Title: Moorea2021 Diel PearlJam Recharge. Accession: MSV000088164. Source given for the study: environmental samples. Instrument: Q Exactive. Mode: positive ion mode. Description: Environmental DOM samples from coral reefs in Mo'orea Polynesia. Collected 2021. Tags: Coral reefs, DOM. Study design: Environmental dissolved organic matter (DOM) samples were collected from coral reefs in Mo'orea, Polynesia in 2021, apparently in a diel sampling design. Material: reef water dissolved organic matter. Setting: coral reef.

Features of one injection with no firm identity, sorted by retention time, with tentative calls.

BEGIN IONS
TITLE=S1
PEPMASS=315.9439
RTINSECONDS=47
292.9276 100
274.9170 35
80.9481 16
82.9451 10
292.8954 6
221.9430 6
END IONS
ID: Likely inorganic or metal-containing ion. Confidence 0.80.

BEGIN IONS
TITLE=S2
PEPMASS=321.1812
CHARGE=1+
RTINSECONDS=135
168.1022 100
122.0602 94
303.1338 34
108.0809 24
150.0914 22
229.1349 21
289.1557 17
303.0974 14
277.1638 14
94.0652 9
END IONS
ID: Neutral losses: CH4O to 289.1557. Low-mass fragments fit 168.1022 C9H14NO2+, 150.0914 C9H12NO+, 122.0602 C7H8NO+, 108.0809 C7H10N+, 94.0652 C6H8N+.

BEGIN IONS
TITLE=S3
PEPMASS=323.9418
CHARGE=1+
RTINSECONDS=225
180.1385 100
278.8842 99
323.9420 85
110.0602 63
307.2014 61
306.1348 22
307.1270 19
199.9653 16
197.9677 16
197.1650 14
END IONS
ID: Neutral losses: C2H7N to 278.8842. Low-mass fragments fit 110.0602 C6H8NO+.

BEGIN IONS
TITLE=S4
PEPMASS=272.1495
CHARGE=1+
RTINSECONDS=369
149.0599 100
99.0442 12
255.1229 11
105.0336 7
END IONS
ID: Tentatively 2-[2-(2-hydroxyethoxy)ethoxy]ethyl benzoate, O=C(OCCOCCOCCO)c1ccccc1 (C13H18O5, [M+NH4]+). Class: Benzene and substituted derivatives. Confidence 0.52.
Chance of each structure for C13H18O5 [M+NH4]+: 2-[2-(2-hydroxyethoxy)ethoxy]ethyl benzoate, O=C(OCCOCCOCCO)c1ccccc1 0.52; not listed 0.48
Assigned peaks: 255.1229: C13H19O5+ loss of NH3; 149.0599: C9H9O2+; 105.0336: C7H5O+; 99.0442: C5H7O2+

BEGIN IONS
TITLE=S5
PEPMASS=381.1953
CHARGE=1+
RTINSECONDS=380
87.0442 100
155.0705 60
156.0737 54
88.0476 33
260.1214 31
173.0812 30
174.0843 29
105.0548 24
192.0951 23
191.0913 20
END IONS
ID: Tentatively CC(O)CC(=O)OC(C)CC(=O)OC(C)CC(=O)OC(C)CC(=O)O (C16H26O9, [M+NH4]+). What was isolated is the M+1 isotope of that ion. Confidence 0.56.

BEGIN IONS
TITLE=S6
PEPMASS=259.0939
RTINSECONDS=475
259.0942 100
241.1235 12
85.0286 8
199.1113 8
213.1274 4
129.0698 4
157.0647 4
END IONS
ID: Ion formula C13H16NaO4+; adduct and structure open. Another ion of the same compound would help confirm this.

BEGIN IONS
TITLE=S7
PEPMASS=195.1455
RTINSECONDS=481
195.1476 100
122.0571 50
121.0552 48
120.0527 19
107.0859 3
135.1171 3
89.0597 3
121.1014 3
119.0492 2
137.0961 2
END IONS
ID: Unassigned.

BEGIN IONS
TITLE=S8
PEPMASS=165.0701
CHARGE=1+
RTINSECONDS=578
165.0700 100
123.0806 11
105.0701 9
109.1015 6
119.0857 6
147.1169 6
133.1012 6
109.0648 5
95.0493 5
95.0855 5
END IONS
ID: Ion formula C13H9+; adduct and structure open. Possibly formed in the source.

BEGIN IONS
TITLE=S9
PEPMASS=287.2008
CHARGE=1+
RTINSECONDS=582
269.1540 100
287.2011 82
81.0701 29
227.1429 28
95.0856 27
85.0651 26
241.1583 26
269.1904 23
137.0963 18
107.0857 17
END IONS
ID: Ion formula C19H27O2+; adduct and structure open. Confidence 1.00.
Assigned peaks: 287.2011: precursor; 269.1904: C19H25O+ loss of H2O; 241.1583: C17H21O+ loss of C2H6O; 227.1429: C16H19O+ loss of C3H8O; 137.0963: C9H13O+; 107.0857: C8H11+; 95.0856: C7H11+; 85.0651: C5H9O+; 81.0701: C6H9+

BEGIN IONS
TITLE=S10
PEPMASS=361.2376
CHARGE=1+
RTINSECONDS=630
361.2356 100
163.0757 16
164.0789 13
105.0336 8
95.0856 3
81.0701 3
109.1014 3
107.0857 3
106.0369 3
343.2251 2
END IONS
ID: Low-mass fragments fit 109.1014 C8H13+, 107.0857 C8H11+, 95.0856 C7H11+, 81.0701 C6H9+.
